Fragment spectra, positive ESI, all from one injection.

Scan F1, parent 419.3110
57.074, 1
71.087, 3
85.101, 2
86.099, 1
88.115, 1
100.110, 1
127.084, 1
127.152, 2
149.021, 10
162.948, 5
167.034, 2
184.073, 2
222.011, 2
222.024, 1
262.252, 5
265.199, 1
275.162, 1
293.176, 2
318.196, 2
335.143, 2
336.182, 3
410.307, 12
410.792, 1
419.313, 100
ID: Ion formula probably C24H44NaO4+. This scan alone may not settle the call. Eluted at 7.6 min.

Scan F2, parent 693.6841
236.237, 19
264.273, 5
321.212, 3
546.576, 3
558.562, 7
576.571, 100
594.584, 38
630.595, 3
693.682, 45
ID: Candidate ion formulas, none certain: C44H89N2O3+ (score 0.18, explains 58%). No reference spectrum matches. Eluted at 8.0 min.

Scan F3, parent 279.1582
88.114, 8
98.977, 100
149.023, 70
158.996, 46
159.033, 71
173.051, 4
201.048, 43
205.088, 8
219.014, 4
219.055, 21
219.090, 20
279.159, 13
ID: Likely calcium adduct ion: CaC10H27N2O4+. Confidence 0.73. Eluted at 8.0 min.

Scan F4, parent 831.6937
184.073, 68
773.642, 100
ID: Probably SM 42:1;O3, C47H95N2O7P, as [M+H]+. This scan alone may not settle the call. Confidence 0.77. Eluted at 7.5 min.
Annotated peaks: 773.642 C45H90O7P+ (loss of C2H6N2); 184.073 C5H15NO4P+

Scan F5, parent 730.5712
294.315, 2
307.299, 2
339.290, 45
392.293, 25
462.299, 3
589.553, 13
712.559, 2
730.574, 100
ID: A weak lead: PE O-36:2, C41H80NO7P, [M+H]+. Confidence 0.55. Eluted at 7.7 min.
Annotated peaks: 730.574 precursor; 462.299 C23H45NO6P+; 392.293 C20H43NO4P+; 339.290 C21H39O3+; 307.299 C21H39O+

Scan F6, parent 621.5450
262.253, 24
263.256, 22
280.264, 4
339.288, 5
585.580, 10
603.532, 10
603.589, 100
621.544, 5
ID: Ion formula probably C39H73O5+. Some main peaks are unassigned, so the spectrum may be mixed. Eluted at 8.1 min.

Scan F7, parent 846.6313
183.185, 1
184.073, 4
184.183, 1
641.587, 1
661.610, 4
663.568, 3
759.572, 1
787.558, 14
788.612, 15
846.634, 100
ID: Ion C48H90NNaO7P+, likely [M+Na]+ of C48H90NO7P; structure open. Likely class: Glycerophospholipids. Confidence 0.89. Eluted at 7.6 min.
Annotated peaks: 846.634 precursor; 788.612 C48H85O6P+•; 661.610 C41H82NaO4+ (loss of C7H8NO3P)

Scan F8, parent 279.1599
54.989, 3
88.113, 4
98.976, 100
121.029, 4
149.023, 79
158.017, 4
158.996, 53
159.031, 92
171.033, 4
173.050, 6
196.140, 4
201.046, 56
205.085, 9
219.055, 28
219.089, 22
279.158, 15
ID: Likely calcium adduct ion: CaC10H27N2O4+. Confidence 0.73. Eluted at 7.5 min.

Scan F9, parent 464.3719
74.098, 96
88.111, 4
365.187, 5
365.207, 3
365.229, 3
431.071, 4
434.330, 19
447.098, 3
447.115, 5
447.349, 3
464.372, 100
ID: Ion formula probably C28H50NO4+. This scan alone may not settle the call. Confidence 0.73. Eluted at 8.0 min.
Annotated peaks: 464.372 precursor; 434.330 C26H44NO4+ (loss of C2H6); 74.098 C4H12N+

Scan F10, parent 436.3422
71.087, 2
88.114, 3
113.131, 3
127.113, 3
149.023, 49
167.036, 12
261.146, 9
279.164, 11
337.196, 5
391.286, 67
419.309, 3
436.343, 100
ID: Ion C26H46NO4+, likely [M+NH4]+ of C26H42O4; structure open. Likely class: Benzene and substituted derivatives. This scan alone may not settle the call. Confidence 0.85. Eluted at 7.5 min.
Annotated peaks: 436.343 precursor; 391.286 C24H39O4+ (loss of C2H7N); 149.023 C8H5O3+; 127.113 C8H15O+

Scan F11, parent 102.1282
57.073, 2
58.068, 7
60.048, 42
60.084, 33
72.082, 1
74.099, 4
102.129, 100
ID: Ion formula probably C6H16N+. Eluted at 7.5 min.

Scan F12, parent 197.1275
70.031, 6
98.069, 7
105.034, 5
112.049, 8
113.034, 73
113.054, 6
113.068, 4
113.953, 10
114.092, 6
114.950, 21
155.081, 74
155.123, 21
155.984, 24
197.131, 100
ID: Mass differences fit C3H6 to 155.081. By mass alone: 114.092 C6H12NO+. No formula scored well. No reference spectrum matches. Eluted at 8.0 min.

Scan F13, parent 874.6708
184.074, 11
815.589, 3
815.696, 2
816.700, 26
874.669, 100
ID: Ion formula probably C52H93NO7P+. Eluted at 7.8 min.

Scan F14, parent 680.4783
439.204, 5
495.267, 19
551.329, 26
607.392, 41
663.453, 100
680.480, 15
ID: [M+NH4]+ of C42H63O4P, probably Tris(2,4-di-tert-butylphenyl)phosphate, CC(C)(C)c1ccc(OP(=O)(Oc2ccc(C(C)(C)C)cc2C(C)(C)C)Oc2ccc(C(C)(C)C)cc2C(C)(C)C)c(C(C)(C)C)c1. Confidence 0.73. Eluted at 7.6 min.
Candidates for C42H63O4P [M+NH4]+, with the chance of each: Tris(2,4-di-tert-butylphenyl)phosphate, CC(C)(C)c1ccc(OP(=O)(Oc2ccc(C(C)(C)C)cc2C(C)(C)C)Oc2ccc(C(C)(C)C)cc2C(C)(C)C)c(C(C)(C)C)c1 (73%); tris(3,5-ditert-butylphenyl) phosphate, CC(C)(C)c1cc(OP(=O)(Oc2cc(C(C)(C)C)cc(C(C)(C)C)c2)Oc2cc(C(C)(C)C)cc(C(C)(C)C)c2)cc(C(C)(C)C)c1 (4%); none of these (23%)
Annotated peaks: 680.480 precursor; 663.453 C42H64O4P+ (loss of NH3); 607.392 C38H56O4P+ (loss of C4H11N); 551.329 C34H48O4P+ (loss of C8H19N); 495.267 C30H40O4P+ (loss of C12H27N); 439.204 C26H32O4P+

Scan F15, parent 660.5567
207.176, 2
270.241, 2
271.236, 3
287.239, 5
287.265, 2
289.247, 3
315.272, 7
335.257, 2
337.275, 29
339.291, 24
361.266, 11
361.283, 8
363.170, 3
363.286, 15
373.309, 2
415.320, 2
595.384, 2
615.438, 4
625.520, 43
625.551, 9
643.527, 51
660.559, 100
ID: Composition C41H74NO5+; not identified further. Likely class: Glycerolipids. This scan alone may not settle the call. Confidence 0.94. Eluted at 7.5 min.
Annotated peaks: 660.559 precursor; 625.520 C41H69O4+ (loss of H2O + NH3); 415.320 C27H43O3+; 373.309 C25H41O2+; 339.291 C21H39O3+; 337.275 C21H37O3+; 287.239 C20H31O+

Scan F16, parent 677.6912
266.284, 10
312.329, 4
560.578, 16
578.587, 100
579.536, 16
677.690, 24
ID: Likely inorganic or metal-containing ion. Confidence 0.80. Eluted at 8.1 min.

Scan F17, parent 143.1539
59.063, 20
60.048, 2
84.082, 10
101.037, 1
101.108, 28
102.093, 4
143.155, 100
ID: Ion C8H19N2+, likely [M+H]+ of C8H18N2; structure open. Eluted at 8.0 min.

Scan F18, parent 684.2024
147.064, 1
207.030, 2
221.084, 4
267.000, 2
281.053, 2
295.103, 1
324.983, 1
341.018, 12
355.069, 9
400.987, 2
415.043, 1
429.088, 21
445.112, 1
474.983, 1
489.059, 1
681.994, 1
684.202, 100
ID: Likely siloxane background ion. Confidence 0.95. Eluted at 8.0 min.

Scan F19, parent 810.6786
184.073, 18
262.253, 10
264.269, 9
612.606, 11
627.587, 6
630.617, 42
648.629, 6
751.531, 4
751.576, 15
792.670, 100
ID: A weak lead: HexCer 42:2;O2, C48H91NO8, [M+H]+. Confidence 0.55. Eluted at 7.9 min.
Annotated peaks: 792.670 C48H90NO7+ (loss of H2O); 648.629 C42H82NO3+ (loss of C6H10O5); 630.617 C42H80NO2+ (loss of C6H12O6); 264.269 C18H34N+; 262.253 C18H32N+; 184.073 C9H12O4+•

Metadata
Organism or sample type: Homo sapiens
Study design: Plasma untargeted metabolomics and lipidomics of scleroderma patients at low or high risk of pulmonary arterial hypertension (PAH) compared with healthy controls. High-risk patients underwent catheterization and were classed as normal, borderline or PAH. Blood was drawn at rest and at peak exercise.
Run details: method: reversed-phase LC-MS, positive mode, QTOF; treatment: peak exercise; clinical group: scleroderma with PAH; material: plasma
Study: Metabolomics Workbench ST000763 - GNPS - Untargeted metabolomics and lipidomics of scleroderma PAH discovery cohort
